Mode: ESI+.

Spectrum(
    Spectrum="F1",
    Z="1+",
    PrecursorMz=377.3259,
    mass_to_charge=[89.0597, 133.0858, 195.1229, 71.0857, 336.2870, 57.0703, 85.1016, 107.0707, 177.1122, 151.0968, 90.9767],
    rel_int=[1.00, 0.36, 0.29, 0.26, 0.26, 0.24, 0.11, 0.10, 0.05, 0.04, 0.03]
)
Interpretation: [M+H]+ of C21H44O5; a weak lead is 2-[2-[2-(2-tridecoxyethoxy)ethoxy]ethoxy]ethanol, CCCCCCCCCCCCCOCCOCCOCCOCCO or something close to it. Class: Organooxygen compounds. tR 452 s.
Possible structures for C21H44O5 [M+H]+ (probability): 2-[2-[2-(2-tridecoxyethoxy)ethoxy]ethoxy]ethanol, CCCCCCCCCCCCCOCCOCCOCCOCCO 0.44; something else 0.56
Assigned peaks: 57.0703: C4H9+; 71.0857: C5H11+; 85.1016: C6H13+; 107.0707: C4H11O3+; 151.0968: C6H15O4+; 195.1229: C8H19O5+

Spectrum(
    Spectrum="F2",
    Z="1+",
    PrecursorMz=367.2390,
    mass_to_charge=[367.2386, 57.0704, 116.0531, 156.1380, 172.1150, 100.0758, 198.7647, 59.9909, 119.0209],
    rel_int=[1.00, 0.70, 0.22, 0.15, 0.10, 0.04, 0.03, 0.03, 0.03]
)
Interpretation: Not annotated. tR 460 s.

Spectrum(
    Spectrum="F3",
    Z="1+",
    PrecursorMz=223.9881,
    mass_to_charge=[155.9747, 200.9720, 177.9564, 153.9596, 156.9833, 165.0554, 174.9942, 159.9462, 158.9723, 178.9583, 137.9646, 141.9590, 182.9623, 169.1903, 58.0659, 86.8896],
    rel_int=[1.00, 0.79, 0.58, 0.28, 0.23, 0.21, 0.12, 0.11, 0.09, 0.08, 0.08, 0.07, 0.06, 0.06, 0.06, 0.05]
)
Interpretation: Reads as inorganic or metal-containing ion. tR 434 s.

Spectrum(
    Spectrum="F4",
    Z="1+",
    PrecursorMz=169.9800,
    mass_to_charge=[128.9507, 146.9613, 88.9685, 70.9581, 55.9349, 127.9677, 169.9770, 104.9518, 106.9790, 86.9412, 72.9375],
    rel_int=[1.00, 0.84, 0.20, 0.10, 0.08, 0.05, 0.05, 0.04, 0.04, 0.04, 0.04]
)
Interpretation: Reads as inorganic or metal-containing ion. tR 444 s.

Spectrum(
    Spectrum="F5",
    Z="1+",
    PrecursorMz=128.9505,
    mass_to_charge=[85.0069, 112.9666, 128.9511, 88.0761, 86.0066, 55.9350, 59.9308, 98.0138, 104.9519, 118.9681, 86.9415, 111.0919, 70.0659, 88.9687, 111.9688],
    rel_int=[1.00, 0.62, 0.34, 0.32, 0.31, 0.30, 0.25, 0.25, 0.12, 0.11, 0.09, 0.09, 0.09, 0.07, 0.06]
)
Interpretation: No annotation. tR 450 s.

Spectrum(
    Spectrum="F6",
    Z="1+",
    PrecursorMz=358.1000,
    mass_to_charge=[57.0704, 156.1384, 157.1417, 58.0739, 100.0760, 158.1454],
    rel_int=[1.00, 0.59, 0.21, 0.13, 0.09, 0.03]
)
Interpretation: Not annotated. tR 456 s.

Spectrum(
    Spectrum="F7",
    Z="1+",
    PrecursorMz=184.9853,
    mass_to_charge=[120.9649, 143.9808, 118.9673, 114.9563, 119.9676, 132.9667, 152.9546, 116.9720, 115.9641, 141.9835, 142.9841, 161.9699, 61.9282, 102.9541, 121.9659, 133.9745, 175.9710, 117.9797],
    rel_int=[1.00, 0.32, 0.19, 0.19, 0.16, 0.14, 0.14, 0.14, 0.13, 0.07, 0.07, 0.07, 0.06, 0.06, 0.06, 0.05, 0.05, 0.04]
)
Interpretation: Reads as inorganic or metal-containing ion. tR 457 s.

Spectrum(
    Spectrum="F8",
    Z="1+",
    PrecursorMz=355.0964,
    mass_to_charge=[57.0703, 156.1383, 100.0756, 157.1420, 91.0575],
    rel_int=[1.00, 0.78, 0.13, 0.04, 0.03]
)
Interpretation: Ranked ion formulas (unconfirmed): C15H19N2O6S+ (80% of fragment height); C17H21Cl2N2O2+ (74% of fragment height). tR 454 s.

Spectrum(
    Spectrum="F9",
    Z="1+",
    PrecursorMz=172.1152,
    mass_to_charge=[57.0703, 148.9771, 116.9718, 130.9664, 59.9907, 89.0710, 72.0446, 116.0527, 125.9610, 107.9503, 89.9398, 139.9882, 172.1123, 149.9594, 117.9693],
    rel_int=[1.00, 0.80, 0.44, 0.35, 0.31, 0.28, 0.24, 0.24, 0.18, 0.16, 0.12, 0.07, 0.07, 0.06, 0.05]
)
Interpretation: Ion formula probably C9H18NS+. This spectrum alone may not be enough to confirm it. Much of the strong signal is not assigned to this ion. tR 458 s.

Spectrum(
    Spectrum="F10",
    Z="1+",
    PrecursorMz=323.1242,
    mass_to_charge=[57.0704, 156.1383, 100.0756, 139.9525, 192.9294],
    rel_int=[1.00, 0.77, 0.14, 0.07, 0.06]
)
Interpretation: Ion formula probably C16H23N2OS2+. tR 448 s.
Possible structures for C16H22N2OS2 [M+H]+ (probability): CCCCN(CCCC)C(=O)Sc1nc2ccccc2s1 (in silico) 0.11; CC(C)CN(CC(C)C)C(=O)Sc1nc2ccccc2s1 (in silico) 0.03; something else 0.86
Assigned peaks: 57.0704: C4H9+; 100.0756: C5H10NO+; 156.1383: C9H18NO+

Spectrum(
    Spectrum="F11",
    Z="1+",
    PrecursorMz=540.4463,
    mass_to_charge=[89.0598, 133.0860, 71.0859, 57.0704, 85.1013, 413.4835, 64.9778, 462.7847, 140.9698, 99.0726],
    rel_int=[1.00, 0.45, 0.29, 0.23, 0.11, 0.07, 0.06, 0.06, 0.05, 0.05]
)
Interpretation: [M+NH4]+ of C28H58O8; a weak lead is CCCCCCCCCCCCCCOCCOCCOCCOCCOCCOCCOCCO or something close to it. Class: Organooxygen compounds. tR 470 s.
Possible structures for C28H58O8 [M+NH4]+ (probability): CCCCCCCCCCCCCCOCCOCCOCCOCCOCCOCCOCCO 0.61; something else 0.39
Assigned peaks: 57.0704: C4H9+; 71.0859: C5H11+; 85.1013: C6H13+

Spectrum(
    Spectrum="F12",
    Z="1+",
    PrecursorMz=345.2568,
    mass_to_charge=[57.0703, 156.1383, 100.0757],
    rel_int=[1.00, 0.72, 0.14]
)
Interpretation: Ranked ion formulas (unconfirmed): C18H37N2O2S+ (94% of fragment height). tR 461 s.

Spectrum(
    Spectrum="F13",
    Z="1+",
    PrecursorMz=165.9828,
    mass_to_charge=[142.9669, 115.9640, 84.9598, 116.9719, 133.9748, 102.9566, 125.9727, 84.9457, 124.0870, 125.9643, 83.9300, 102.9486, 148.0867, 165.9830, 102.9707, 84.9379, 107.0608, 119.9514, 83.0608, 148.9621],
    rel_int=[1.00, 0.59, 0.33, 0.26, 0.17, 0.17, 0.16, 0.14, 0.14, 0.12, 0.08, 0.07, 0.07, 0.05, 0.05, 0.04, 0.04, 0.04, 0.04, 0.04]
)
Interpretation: Reads as inorganic or metal-containing ion. tR 459 s.

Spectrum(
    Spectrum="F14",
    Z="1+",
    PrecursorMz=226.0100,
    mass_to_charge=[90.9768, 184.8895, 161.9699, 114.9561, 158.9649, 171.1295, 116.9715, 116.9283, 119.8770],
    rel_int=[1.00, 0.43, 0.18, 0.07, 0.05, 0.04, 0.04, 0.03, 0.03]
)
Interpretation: Reads as inorganic or metal-containing ion. tR 432 s.

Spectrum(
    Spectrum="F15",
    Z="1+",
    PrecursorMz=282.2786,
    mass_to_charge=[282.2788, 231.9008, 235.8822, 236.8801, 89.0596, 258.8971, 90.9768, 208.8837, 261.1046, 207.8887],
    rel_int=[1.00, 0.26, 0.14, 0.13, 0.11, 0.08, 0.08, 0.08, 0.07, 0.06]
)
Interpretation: Ion formula probably C18H36NO+. tR 433 s.

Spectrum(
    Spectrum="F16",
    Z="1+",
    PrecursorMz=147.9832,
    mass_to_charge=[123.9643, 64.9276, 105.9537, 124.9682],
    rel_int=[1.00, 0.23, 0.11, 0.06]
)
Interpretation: Reads as inorganic or metal-containing ion. tR 453 s.

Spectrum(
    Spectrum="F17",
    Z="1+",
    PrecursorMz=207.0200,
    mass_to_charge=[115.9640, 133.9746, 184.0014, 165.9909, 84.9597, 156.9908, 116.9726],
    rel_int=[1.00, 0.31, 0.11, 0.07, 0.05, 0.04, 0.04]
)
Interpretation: Reads as inorganic or metal-containing ion. A better scan would help confirm this. tR 457 s.

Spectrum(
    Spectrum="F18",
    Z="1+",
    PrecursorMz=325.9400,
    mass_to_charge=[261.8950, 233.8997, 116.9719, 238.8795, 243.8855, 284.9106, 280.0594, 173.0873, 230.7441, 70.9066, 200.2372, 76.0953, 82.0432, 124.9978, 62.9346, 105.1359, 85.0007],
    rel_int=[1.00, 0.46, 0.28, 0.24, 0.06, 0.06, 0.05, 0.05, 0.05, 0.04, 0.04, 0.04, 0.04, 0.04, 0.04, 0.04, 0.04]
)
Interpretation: Reads as inorganic or metal-containing ion. tR 441 s.

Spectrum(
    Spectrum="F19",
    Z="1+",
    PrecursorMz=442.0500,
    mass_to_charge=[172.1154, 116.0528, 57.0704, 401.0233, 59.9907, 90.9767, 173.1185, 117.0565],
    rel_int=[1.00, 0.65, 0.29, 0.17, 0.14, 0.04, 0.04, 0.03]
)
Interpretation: Ranked ion formulas (unconfirmed): C13H21N3O8PS2+ (82% of fragment height). tR 459 s.

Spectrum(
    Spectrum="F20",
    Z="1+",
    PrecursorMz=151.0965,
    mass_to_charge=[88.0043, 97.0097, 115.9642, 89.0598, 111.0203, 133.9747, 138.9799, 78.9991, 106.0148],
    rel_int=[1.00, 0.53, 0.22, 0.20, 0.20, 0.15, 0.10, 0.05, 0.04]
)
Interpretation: Ion formula C6H15O4+; adduct and structure open. Much of the strong signal is not assigned to this ion. tR 438 s.

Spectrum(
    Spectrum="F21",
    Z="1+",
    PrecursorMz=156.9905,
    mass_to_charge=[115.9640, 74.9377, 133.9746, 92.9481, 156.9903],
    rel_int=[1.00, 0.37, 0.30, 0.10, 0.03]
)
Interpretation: Reads as inorganic or metal-containing ion. tR 455 s.

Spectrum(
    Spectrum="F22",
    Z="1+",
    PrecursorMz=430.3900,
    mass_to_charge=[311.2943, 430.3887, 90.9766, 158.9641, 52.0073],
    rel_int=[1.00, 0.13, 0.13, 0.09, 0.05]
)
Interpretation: [M]+ of C25H52NO4; a weak lead is bis(2-hydroxyethyl)-methyl-(2-octadecanoyloxyethyl)azanium, CCCCCCCCCCCCCCCCCC(=O)OCC[N+](C)(CCO)CCO or something close to it. A better scan would help confirm this. tR 432 s.
Possible structures (probability): bis(2-hydroxyethyl)-methyl-(2-octadecanoyloxyethyl)azanium, CCCCCCCCCCCCCCCCCC(=O)OCC[N+](C)(CCO)CCO as [M]+ 0.51; 2-(2-prop-2-enoxyethoxy)ethyl octadecanoate, C=CCOCCOCCOC(=O)CCCCCCCCCCCCCCCCC as [M+NH4]+ 0.03; 2-[2-[2-(methylamino)ethoxy]ethoxy]ethyl octadecanoate, CCCCCCCCCCCCCCCCCC(=O)OCCOCCOCCNC as [M+H]+ 0.03; something else 0.43
Assigned peaks: 311.2943: C20H39O2+; 430.3887: C25H52NO4+ (precursor)

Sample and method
Acquired on: Q Exactive
Run type: blank
Title: ONR Primary - Rat - fecal
Keywords: ONR, Stool, metabolomics, sleep, GNPS
